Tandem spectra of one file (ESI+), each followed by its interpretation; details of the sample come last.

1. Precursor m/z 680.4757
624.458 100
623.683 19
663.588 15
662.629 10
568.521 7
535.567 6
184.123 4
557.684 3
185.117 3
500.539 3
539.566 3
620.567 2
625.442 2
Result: Tentative composition C42H67NO4P+. Another ion of the same compound would help confirm this. Observed at 2818 s.

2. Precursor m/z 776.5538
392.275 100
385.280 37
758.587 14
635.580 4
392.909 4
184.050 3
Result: Tentative composition C45H79NO7P+. Observed at 2899 s.

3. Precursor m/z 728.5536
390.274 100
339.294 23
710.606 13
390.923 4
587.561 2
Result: Tentative composition C41H79NO7P+. Class: Glycerophospholipids. A better scan would help confirm this. (p = 0.88). Observed at 2877 s.
Peak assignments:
- 390.274 C20H41NO4P+

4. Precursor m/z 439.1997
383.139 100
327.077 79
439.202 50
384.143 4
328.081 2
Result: Ion C26H32O4P+, likely [M+H]+ of C26H31O4P; structure open. (p = 0.78). Observed at 2853 s.
Peak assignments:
- 439.202 C26H32O4P+ (precursor)
- 383.139 C22H24O4P+ loss of C4H8
- 327.077 C18H16O4P+
Structure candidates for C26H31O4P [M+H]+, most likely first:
- bis(4-tert-butylphenyl) phenyl phosphate, CC(C)(C)c1ccc(OP(=O)(Oc2ccccc2)Oc2ccc(C(C)(C)C)cc2)cc1, p=0.30
- bis(2-tert-butylphenyl) phenyl phosphate, CC(C)(C)c1ccccc1OP(=O)(Oc1ccccc1)Oc1ccccc1C(C)(C)C, p=0.12
- (2,4-ditert-butylphenyl) diphenyl phosphate, CC(C)(C)c1ccc(OP(=O)(Oc2ccccc2)Oc2ccccc2)c(C(C)(C)C)c1, p=0.03
- other, p=0.55

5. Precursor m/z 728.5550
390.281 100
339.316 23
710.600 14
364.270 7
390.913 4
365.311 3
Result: Tentative composition C41H79NO7P+. Observed at 2941 s.

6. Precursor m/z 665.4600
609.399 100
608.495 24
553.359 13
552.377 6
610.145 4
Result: Tentative composition C42H64O4P+. The selected precursor is its M+2 isotope peak. Observed at 2819 s.

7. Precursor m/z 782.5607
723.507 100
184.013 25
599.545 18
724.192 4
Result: The ion is C42H82NNaO8P+. A better scan would help confirm this. Much of the strong signal is not assigned to this ion. Observed at 2661 s.

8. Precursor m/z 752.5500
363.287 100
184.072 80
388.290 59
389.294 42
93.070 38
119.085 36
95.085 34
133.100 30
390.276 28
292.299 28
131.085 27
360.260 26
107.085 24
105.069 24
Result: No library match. No formula scored well. By mass alone: 133.100 C10H13+, 131.085 C10H11+, 119.085 C9H11+, 107.085 C8H11+, 105.069 C8H9+, 95.085 C7H11+, 93.070 C7H9+. Observed at 2702 s.

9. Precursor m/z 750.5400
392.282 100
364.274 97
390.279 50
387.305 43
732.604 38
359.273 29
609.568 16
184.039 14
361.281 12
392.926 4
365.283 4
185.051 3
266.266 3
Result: Probably PE 38:4, C43H78NO8P, as [M+H-H2O]+. (p = 0.76). Observed at 2781 s.
Peak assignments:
- 365.283 C26H37O+
- 359.273 C27H35+
- 184.039 C11H6NO2+

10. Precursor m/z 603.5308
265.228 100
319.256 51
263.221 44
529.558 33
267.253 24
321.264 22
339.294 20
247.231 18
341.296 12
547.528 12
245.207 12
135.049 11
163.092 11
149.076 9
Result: Tentative composition C39H71O4+. Much of the strong signal is not assigned to this ion. Observed at 2810 s.

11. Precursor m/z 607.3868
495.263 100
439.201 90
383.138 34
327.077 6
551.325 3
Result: Ion C38H56O4P+, likely [M+H]+ of C38H55O4P; structure open. Class: Organic phosphoric acids and derivatives. (p = 0.87). Observed at 2882 s.
Peak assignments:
- 495.263 C30H40O4P+
- 439.201 C26H32O4P+
- 383.138 C22H24O4P+
- 327.077 C18H16O4P+
Structure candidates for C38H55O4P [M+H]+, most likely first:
- CC(C)(C)c1ccc(OP(=O)(Oc2ccc(C(C)(C)C)cc2C(C)(C)C)Oc2ccc(C(C)(C)C)cc2C(C)(C)C)cc1 (in silico), p=0.16
- (2-tert-butylphenyl) bis(2,4-ditert-butylphenyl) phosphate, CC(C)(C)c1ccc(OP(=O)(Oc2ccccc2C(C)(C)C)Oc2ccc(C(C)(C)C)cc2C(C)(C)C)c(C(C)(C)C)c1, p=0.04
- other, p=0.80

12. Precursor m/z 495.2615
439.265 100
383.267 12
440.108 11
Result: The ion is C30H40O4P+. A better scan would help confirm this. Much of the strong signal is not assigned to this ion. Observed at 2831 s.

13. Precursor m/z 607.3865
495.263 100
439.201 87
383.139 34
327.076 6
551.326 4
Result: Ion C38H56O4P+, likely [M+H]+ of C38H55O4P; structure open. (p = 0.88). Observed at 2819 s.
Peak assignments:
- 551.326 C34H48O4P+ loss of C4H8
- 495.263 C30H40O4P+
- 439.201 C26H32O4P+
- 383.139 C22H24O4P+
- 327.076 C18H16O4P+
Structure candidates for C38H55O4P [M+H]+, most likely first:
- CC(C)(C)c1ccc(OP(=O)(Oc2ccc(C(C)(C)C)cc2C(C)(C)C)Oc2ccc(C(C)(C)C)cc2C(C)(C)C)cc1 (in silico), p=0.16
- (2-tert-butylphenyl) bis(2,4-ditert-butylphenyl) phosphate, CC(C)(C)c1ccc(OP(=O)(Oc2ccccc2C(C)(C)C)Oc2ccc(C(C)(C)C)cc2C(C)(C)C)c(C(C)(C)C)c1, p=0.04
- other, p=0.80

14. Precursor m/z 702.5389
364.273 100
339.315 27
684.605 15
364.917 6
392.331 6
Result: Tentative composition C39H77NO7P+. Class: Glycerophospholipids. A better scan would help confirm this. (p = 0.71). Observed at 2926 s.

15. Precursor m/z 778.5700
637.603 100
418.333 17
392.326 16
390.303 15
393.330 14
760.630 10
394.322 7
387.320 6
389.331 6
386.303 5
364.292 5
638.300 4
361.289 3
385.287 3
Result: Tentative composition C45H81NO7P+. A better scan would help confirm this. Observed at 2905 s.

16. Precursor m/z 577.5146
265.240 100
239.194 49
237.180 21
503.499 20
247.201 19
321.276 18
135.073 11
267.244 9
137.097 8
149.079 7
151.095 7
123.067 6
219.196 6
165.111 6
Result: The ion is C37H69O4+. A better scan would help confirm this. Observed at 2727 s.

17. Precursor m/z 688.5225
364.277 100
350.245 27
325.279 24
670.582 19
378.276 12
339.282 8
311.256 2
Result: The ion is C38H75NO7P+. A better scan would help confirm this. Observed at 2732 s.

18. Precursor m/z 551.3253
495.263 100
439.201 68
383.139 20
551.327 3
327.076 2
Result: Ion C34H48O4P+, likely [M+H]+ of C34H47O4P; structure open. (p = 0.75). Observed at 2891 s.
Peak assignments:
- 551.327 C34H48O4P+ (precursor)
- 495.263 C30H40O4P+ loss of C4H8
- 439.201 C26H32O4P+
- 383.139 C22H24O4P+
Structure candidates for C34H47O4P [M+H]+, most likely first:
- bis(2,4-ditert-butylphenyl) phenyl phosphate, CC(C)(C)c1ccc(OP(=O)(Oc2ccccc2)Oc2ccc(C(C)(C)C)cc2C(C)(C)C)c(C(C)(C)C)c1, p=0.14
- CC(C)(C)c1ccc(OP(=O)(Oc2ccc(C(C)(C)C)cc2)Oc2ccc(C(C)(C)C)cc2C(C)(C)C)cc1 (in silico), p=0.03
- other, p=0.83

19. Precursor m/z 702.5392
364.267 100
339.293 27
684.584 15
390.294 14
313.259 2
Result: Tentative composition C39H77NO7P+. Observed at 2865 s.

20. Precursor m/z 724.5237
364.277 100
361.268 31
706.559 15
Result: Tentative composition C41H75NO7P+. A better scan would help confirm this. Observed at 2658 s.

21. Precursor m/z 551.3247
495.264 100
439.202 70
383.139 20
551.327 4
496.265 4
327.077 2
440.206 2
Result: [M+H]+ of C34H47O4P; a weak lead is bis(2,4-ditert-butylphenyl) phenyl phosphate, CC(C)(C)c1ccc(OP(=O)(Oc2ccccc2)Oc2ccc(C(C)(C)C)cc2C(C)(C)C)c(C(C)(C)C)c1 or something close to it. Class: Organic phosphoric acids and derivatives. (p = 0.52). Observed at 2830 s.
Peak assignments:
- 551.327 C34H48O4P+ (precursor)
- 495.264 C30H40O4P+ loss of C4H8
- 439.202 C26H32O4P+
- 383.139 C22H24O4P+
Structure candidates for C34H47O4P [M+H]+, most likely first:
- bis(2,4-ditert-butylphenyl) phenyl phosphate, CC(C)(C)c1ccc(OP(=O)(Oc2ccccc2)Oc2ccc(C(C)(C)C)cc2C(C)(C)C)c(C(C)(C)C)c1, p=0.34
- other, p=0.66

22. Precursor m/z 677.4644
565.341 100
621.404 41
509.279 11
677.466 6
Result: Tentative composition C43H66O4P+. (p = 0.52). Observed at 2766 s.
Peak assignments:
- 677.466 C43H66O4P+ (precursor)
- 621.404 C39H58O4P+ loss of C4H8
- 565.341 C35H50O4P+
- 509.279 C31H42O4P+

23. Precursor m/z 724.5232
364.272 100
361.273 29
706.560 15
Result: Tentative composition C41H75NO7P+. (p = 0.84). Observed at 2792 s.
Peak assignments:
- 361.273 C23H37O3+

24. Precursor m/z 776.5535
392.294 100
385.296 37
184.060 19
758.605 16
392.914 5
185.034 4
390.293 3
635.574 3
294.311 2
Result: Tentative composition C45H79NO7P+. A better scan would help confirm this. (p = 0.76). Observed at 2838 s.
Peak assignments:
- 392.294 C27H38NO+
- 385.296 C25H39NO2+•
- 184.060 C8H10NO4+

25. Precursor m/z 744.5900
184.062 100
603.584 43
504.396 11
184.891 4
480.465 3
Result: Tentative composition C42H83NO7P+. Observed at 2814 s.

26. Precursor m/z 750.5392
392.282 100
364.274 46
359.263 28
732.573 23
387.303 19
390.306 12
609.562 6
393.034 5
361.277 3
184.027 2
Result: Tentative composition C43H77NO7P+. A better scan would help confirm this. (p = 0.79). Observed at 2718 s.
Peak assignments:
- 387.303 C29H39+

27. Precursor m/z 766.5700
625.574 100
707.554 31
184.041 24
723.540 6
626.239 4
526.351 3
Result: Tentative composition C44H81NO7P+. A better scan would help confirm this. Observed at 2848 s.

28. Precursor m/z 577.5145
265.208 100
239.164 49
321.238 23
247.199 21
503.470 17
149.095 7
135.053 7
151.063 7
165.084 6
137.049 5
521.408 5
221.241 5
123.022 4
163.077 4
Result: The ion is C37H69O4+. A better scan would help confirm this. Observed at 2667 s.

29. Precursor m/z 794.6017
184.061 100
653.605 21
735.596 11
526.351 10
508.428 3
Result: Tentative composition C46H85NO7P+. Observed at 2842 s.

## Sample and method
Organism: Homo sapiens
Mass spectrometer: LTQ Orbitrap Velos
Preparation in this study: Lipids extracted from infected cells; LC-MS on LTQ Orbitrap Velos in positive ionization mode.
Treatment: mock infection
Dose: MOI 5
Time: 72 h post-infection
Method: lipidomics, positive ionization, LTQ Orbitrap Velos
Strain: 2B4
Material: cells
Title: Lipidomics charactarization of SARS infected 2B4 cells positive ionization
